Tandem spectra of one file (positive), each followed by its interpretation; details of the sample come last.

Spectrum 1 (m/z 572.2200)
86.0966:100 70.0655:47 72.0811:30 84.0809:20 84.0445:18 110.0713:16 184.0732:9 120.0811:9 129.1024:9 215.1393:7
Low-mass fragments fit 120.0811 C8H10N+, 110.0713 C5H8N3+, 86.0966 C5H12N+, 84.0809 C5H10N+, 84.0445 C4H6NO+, 72.0811 C4H10N+, 70.0655 C4H8N+. Tentative formulas, best first: C23H34N5O12+, score 0.17. Retention time: 222 s.

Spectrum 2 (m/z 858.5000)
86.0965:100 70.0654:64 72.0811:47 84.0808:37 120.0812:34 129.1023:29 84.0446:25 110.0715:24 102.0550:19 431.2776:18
Low-mass fragments fit 120.0812 C8H10N+, 110.0715 C5H8N3+, 102.0550 C4H8NO2+, 86.0965 C5H12N+, 84.0808 C5H10N+, 84.0446 C4H6NO+, 72.0811 C4H10N+, 70.0654 C4H8N+. Retention time: 268 s.

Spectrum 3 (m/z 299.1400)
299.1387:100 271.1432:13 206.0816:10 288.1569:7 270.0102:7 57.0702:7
Ion formula probably C17H19N2O3+. May be an in-source fragment. Retention time: 390 s.

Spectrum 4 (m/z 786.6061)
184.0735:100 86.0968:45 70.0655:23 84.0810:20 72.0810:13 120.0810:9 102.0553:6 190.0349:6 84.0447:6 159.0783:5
Low-mass fragments fit 120.0810 C8H10N+, 102.0553 C4H8NO2+, 86.0968 C5H12N+, 84.0810 C5H10N+, 84.0447 C4H6NO+, 72.0810 C4H10N+, 70.0655 C4H8N+. Retention time: 711 s.

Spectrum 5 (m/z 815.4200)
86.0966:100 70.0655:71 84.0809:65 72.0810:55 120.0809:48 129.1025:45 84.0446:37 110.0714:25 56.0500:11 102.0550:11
Low-mass fragments fit 120.0809 C8H10N+, 110.0714 C5H8N3+, 102.0550 C4H8NO2+, 86.0966 C5H12N+, 84.0809 C5H10N+, 84.0446 C4H6NO+, 72.0810 C4H10N+, 70.0655 C4H8N+, 56.0500 C3H6N+. Retention time: 256 s.

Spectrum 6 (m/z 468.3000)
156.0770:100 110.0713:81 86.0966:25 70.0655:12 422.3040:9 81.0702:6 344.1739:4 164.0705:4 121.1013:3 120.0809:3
Low-mass fragments fit 156.0770 C6H10N3O2+, 110.0713 C5H8N3+, 86.0966 C5H12N+, 81.0702 C6H9+, 70.0655 C4H8N+. Tentative formulas, best first: C23H42N5O3S+, score 0.12. Retention time: 222 s.

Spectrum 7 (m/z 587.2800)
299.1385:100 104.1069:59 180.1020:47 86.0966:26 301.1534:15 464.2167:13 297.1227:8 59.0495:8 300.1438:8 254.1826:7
Low-mass fragments fit 104.1069 C5H14NO+, 86.0966 C5H12N+, 59.0495 C3H7O+. Retention time: 382 s.

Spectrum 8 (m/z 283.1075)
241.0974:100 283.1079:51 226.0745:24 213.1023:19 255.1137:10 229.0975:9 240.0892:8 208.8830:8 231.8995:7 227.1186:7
Ion formula probably C16H15N2O3+. The call may need more than this one scan. Estimated probability 0.80. Retention time: 520 s.
Fragment ions: 213.1023 = C13H13N2O+; 226.0745 = C13H10N2O2+•; 227.1186 = C14H15N2O+; 229.0975 = C13H13N2O2+; 241.0974 = C14H13N2O2+; 255.1137 = C15H15N2O2+; 283.1079 = C16H15N2O3+ precursor

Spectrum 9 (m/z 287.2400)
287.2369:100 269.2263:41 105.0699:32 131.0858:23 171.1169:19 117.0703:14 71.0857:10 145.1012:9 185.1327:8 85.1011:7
Low-mass fragments fit 85.1011 C6H13+, 71.0857 C5H11+. Retention time: 463 s.

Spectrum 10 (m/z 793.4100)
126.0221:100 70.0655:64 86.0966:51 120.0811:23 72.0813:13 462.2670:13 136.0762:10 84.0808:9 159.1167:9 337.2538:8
Low-mass fragments fit 159.1167 C12H15+, 136.0762 C8H10NO+, 120.0811 C8H10N+, 86.0966 C5H12N+, 84.0808 C5H10N+, 72.0813 C4H10N+, 70.0655 C4H8N+. Retention time: 223 s.

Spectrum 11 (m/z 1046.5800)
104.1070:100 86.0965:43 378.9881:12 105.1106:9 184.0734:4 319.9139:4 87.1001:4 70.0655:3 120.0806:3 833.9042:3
Low-mass fragments fit 104.1070 C5H14NO+, 86.0965 C5H12N+. Retention time: 370 s.

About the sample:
Species: Mus musculus
Mass spectrometer: Q Exactive
Extract: methanol-water (1:1)
Material: jejunum
Method: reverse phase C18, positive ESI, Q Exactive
Project: ABX 3D Mouse Plates 1-16
MassIVE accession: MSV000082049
